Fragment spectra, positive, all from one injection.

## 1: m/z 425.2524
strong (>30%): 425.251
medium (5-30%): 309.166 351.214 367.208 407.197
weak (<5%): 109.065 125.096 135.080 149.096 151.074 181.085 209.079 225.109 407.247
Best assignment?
By mass alone: 149.096 C10H13O+, 125.096 C8H13O+, 109.065 C7H9O+. No formula scored well. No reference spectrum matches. Elutes at 181 s.

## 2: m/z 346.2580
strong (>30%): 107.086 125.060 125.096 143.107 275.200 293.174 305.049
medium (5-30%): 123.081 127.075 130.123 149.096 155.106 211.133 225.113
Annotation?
By mass alone: 155.106 C9H15O2+, 143.107 C8H15O2+, 130.123 C7H16NO+, 127.075 C7H11O2+, 125.096 C8H13O+, 125.060 C7H9O2+, 123.081 C8H11O+, 107.086 C8H11+. No formula scored well. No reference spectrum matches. Elutes at 182 s.

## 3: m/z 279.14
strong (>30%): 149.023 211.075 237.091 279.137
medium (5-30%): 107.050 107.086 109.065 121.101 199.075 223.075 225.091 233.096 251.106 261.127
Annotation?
Reads as calcium adduct ion (CaC12H28O2Cl+). (p = 0.53). Elutes at 182 s.

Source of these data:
The study covers: Homo sapiens, Felis catus
Instrument: qExactive
Preparation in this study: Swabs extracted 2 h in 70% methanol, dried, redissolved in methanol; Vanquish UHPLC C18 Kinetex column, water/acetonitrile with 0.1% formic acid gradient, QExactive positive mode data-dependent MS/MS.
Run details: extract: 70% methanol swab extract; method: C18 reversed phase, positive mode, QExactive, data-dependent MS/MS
Data set: Fermentation Festival Samples GNPS
